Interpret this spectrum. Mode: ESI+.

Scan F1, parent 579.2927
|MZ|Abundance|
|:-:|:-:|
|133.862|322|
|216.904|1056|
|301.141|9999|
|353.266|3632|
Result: Tentative composition C32H44NaO8+. Estimated probability 0.90. Elutes at 22.2 min.
Fragment ions: 301.141: C16H22NaO4+

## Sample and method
Sample metadata: method: laboratory 24; run type: blank
Title: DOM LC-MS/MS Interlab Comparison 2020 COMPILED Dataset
